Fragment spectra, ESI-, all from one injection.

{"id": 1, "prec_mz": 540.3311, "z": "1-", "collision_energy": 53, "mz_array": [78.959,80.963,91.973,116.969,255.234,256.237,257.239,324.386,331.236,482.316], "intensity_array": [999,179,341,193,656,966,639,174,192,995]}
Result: Composition C25H51NO9P-; not identified further. A better scan would help confirm this. tR 549 s.

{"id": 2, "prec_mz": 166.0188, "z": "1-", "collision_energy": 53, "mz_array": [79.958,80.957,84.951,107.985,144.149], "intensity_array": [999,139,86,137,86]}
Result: Tentative composition C5H4N5S-. Some main peaks are unassigned, so the spectrum may be mixed. tR 437 s.

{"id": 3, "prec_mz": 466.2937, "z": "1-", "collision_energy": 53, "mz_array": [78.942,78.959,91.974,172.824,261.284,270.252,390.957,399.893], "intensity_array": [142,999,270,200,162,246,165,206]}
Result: Tentative composition C22H45NO7P-. A better scan would help confirm this. tR 486 s.

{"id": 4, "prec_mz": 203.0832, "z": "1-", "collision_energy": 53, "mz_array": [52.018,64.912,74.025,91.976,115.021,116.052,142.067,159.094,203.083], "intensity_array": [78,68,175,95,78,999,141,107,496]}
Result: Precursor loses CO2 to 159.094. tR 529 s.

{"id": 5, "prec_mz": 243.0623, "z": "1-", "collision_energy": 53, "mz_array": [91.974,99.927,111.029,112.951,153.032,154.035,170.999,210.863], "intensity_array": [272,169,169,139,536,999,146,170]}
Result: [M-H]- of C9H12N2O6, probably Pseudouridine, O=c1[nH]cc(C2OC(CO)C(O)C2O)c(=O)[nH]1. A better scan would help confirm this. (p = 0.88). tR 479 s.
Fragment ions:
- 111.029: C2H7O5-
- 153.032: C6H5N2O3-
- 154.035: C3H8NO6-
Ranked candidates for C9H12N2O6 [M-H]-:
- Pseudouridine, O=c1[nH]cc(C2OC(CO)C(O)C2O)c(=O)[nH]1 0.88
- none of these 0.12

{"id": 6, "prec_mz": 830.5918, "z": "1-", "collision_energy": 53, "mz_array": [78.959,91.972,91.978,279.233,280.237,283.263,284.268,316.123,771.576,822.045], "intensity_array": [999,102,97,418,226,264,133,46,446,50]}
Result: Likely formula C44H84NO8P ([M+HCOO]-, ion C45H85NO10P-). A better scan would help confirm this. (p = 0.93). tR 503 s.
Fragment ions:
- 78.959: O3P-
- 279.233: C18H31O2-

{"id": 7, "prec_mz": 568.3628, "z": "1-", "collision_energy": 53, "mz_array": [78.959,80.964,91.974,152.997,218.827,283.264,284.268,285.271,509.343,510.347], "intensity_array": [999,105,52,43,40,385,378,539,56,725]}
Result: A weak lead: LPC 18:0, C26H54NO7P, [M+HCOO]-. tR 549 s.

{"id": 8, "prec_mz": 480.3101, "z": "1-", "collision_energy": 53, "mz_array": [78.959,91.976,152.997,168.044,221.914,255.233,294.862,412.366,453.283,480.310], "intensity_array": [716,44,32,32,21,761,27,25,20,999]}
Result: Likely formula C23H48NO7P ([M-H]-, ion C23H47NO7P-). (p = 0.94). tR 550 s.
Fragment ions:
- 78.959: O3P-
- 152.997: C3H6O5P-
- 168.044: C4H11NO4P-
- 255.233: C16H31O2-
- 480.310: C23H47NO7P- precursor
Ranked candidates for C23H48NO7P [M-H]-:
- CCCCCCCCCCCCCCCC(=O)OCC(O)COP(=O)(O)OCCN(C)C 0.30
- none of these 0.70

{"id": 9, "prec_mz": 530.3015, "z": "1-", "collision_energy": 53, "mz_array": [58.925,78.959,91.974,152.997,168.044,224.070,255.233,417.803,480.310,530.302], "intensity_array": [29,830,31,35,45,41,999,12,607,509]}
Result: Likely the lipid LPC 16:0 (C24H50NO7P, [M+Cl]-). (p = 0.83). tR 552 s.
Fragment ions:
- 255.233: C16H31O2-
- 530.302: C24H50ClNO7P- precursor

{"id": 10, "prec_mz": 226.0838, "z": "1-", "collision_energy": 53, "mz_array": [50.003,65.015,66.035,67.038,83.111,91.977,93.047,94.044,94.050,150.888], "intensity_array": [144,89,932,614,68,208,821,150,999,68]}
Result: Tentative composition C9H12N3O4-. tR 526 s.

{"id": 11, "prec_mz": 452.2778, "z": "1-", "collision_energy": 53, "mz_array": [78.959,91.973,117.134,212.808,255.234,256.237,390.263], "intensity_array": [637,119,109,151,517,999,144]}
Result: Composition C21H43NO7P-; not identified further. A better scan would help confirm this. tR 480 s.

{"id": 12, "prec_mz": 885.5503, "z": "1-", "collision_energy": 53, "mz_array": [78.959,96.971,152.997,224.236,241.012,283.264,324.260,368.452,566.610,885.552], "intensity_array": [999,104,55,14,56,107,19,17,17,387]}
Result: Likely the lipid PI 38:4 (C47H83O13P, [M-H]-). (p = 0.82). tR 396 s.
Fragment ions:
- 78.959: O3P-
- 96.971: H2O4P-
- 152.997: C3H6O5P-
- 241.012: C6H10O8P-
- 885.552: C47H82O13P- precursor

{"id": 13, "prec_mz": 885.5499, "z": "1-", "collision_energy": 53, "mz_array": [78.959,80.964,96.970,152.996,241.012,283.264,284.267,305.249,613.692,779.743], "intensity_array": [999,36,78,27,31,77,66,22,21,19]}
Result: Likely the lipid PI 38:4 (C47H83O13P, [M-H]-). (p = 0.81). tR 403 s.
Fragment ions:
- 78.959: O3P-
- 96.970: H2O4P-

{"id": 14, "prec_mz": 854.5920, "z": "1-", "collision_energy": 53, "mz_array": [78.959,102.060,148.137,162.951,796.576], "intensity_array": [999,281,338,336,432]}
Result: Tentative composition C47H85NO10P-. A better scan would help confirm this. (p = 0.72). tR 506 s.
Fragment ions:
- 78.959: O3P-

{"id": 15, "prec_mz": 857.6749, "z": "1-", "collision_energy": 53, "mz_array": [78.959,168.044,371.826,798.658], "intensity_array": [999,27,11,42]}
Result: A weak lead: SM 42:2;O2, C47H93N2O6P, [M+HCOO]-. (p = 0.56). tR 533 s.
Fragment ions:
- 78.959: O3P-

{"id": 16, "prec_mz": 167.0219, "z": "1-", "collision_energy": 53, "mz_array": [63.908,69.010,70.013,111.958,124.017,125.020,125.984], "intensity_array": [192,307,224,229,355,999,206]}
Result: Precursor loses HNCO to 124.017. tR 533 s.

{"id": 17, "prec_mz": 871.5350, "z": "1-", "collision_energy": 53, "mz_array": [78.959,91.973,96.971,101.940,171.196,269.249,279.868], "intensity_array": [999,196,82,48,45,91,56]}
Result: Likely formula C46H81O13P ([M-H]-, ion C46H80O13P-). (p = 0.71). tR 410 s.
Fragment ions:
- 78.959: O3P-
- 96.971: H2O4P-
- 269.249: C17H33O2-

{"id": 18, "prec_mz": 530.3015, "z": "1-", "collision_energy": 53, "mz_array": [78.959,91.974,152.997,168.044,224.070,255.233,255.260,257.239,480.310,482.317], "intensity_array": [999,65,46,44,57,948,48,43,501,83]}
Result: Likely the lipid LPC 16:0 (C24H50NO7P, [M+Cl]-). (p = 0.82). tR 553 s.
Fragment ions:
- 152.997: C4H6ClO4-
- 255.233: C16H31O2-

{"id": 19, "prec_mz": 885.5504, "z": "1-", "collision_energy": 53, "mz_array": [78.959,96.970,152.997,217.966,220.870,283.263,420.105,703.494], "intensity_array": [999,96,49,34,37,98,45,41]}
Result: Likely the lipid PI 38:4 (C47H83O13P, [M-H]-). (p = 0.81). tR 424 s.
Fragment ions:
- 78.959: O3P-
- 96.970: H2O4P-
- 152.997: C3H6O5P-
- 703.494: C38H72O9P-

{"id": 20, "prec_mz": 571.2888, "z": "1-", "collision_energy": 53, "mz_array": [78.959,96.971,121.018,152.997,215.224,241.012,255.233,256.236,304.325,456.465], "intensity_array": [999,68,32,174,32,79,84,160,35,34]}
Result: A weak lead: LPI 16:0, C25H49O12P, [M-H]-. (p = 0.59). tR 492 s.
Fragment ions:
- 78.959: O3P-
- 96.971: H2O4P-
- 152.997: C3H6O5P-
- 241.012: C6H10O8P-
- 255.233: C16H31O2-

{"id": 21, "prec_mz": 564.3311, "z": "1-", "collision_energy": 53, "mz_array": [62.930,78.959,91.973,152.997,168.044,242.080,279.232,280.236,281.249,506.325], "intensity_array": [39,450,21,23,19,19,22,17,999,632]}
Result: Tentative composition C27H51NO9P-. (p = 0.66). tR 546 s.
Fragment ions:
- 78.959: O3P-
- 281.249: C18H33O2-
Ranked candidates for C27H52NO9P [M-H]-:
- CCCCCCCCC=CCCCCCCCC(=O)OCC(COP(=O)([O-])OCC[N+](C)(C)C)OC(=O)O (in silico) 0.17
- none of these 0.83

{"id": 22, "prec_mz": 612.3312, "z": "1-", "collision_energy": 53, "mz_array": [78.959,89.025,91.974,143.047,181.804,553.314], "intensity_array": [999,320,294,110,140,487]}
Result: No confident match or formula. tR 549 s.

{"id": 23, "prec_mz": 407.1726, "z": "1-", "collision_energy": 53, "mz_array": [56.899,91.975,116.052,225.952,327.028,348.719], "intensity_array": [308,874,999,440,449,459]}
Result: Composition C22H23N4O4-; not identified further. A better scan would help confirm this. Some main peaks are unassigned, so the spectrum may be mixed. tR 539 s.

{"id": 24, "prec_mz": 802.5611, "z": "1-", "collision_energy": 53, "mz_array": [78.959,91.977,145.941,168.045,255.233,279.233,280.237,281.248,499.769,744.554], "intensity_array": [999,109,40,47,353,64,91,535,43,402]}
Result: Likely formula C42H80NO8P ([M+HCOO]-, ion C43H81NO10P-). A better scan would help confirm this. (p = 0.82). tR 509 s.
Fragment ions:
- 78.959: O3P-
- 168.045: C11H6NO-
- 255.233: C16H31O2-
- 279.233: C18H31O2-
- 281.248: C18H33O2-

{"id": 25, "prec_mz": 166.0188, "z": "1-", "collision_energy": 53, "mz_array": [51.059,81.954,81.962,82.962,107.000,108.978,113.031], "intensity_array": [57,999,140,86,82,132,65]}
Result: Reads as inorganic or metal-containing ion. (p = 0.80). tR 437 s.

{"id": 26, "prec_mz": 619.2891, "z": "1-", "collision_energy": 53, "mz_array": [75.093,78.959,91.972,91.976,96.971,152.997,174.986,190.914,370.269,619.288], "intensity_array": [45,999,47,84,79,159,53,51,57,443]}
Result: A weak lead: LPI 20:4, C29H49O12P, [M-H]-. (p = 0.55). tR 473 s.
Fragment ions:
- 78.959: O3P-
- 96.971: H2O4P-
- 152.997: C3H6O5P-
- 619.288: C29H48O12P- precursor

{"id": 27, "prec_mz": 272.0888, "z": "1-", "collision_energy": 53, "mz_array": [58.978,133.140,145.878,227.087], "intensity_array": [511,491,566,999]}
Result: Composition C10H14N3O6-; not identified further. Another ion of the same compound would help confirm this. Some main peaks are unassigned, so the spectrum may be mixed. tR 522 s.

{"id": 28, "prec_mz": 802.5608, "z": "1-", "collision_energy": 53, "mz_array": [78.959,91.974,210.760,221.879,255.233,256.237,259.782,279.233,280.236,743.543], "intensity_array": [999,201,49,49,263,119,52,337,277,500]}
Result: Likely formula C42H80NO8P ([M+HCOO]-, ion C43H81NO10P-). A better scan would help confirm this. (p = 0.83). tR 503 s.
Fragment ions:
- 78.959: O3P-
- 255.233: C16H31O2-
- 279.233: C18H31O2-

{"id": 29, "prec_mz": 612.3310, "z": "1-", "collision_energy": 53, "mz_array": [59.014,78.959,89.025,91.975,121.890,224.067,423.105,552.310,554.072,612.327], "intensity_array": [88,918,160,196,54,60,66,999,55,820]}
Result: Unknown. tR 542 s.

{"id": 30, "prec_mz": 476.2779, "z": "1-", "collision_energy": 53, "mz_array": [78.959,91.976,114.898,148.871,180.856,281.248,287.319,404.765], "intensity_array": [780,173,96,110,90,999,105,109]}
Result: Composition C23H43NO7P-; not identified further. A better scan would help confirm this. tR 476 s.

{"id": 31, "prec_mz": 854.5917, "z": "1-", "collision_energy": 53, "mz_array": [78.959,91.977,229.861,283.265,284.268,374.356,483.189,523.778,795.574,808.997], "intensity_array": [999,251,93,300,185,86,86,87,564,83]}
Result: Likely formula C46H84NO8P ([M+HCOO]-, ion C47H85NO10P-). A better scan would help confirm this. (p = 0.71). tR 496 s.
Fragment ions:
- 78.959: O3P-
- 283.265: C18H35O2-

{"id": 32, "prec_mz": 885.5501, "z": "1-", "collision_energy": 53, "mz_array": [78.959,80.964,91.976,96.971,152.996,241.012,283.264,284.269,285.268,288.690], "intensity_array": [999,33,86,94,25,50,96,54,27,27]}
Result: Likely the lipid PI 38:4 (C47H83O13P, [M-H]-). (p = 0.80). tR 413 s.
Fragment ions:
- 78.959: O3P-
- 96.971: H2O4P-
- 241.012: C6H10O8P-

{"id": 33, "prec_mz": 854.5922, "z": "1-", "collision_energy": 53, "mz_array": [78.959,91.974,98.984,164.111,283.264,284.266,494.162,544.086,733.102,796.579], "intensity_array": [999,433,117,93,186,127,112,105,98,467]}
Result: Tentative composition C47H85NO10P-. A better scan would help confirm this. tR 500 s.

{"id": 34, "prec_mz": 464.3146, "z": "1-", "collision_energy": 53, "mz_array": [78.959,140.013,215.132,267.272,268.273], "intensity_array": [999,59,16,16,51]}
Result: Likely formula C23H48NO6P ([M-H]-, ion C23H47NO6P-). (p = 0.98). tR 473 s.
Fragment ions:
- 78.959: O3P-
- 140.013: C2H7NO4P-

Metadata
Sample origin: Rattus norvegicus
Mass spectrometer: Thermo Q Exactive Orbitrap
Health: control (group housed)
Material: serum
Time: 3 weeks treatment
Treatment: fluoxetine
Dose: 15 mg/kg/day
This injection: group: Control
Study: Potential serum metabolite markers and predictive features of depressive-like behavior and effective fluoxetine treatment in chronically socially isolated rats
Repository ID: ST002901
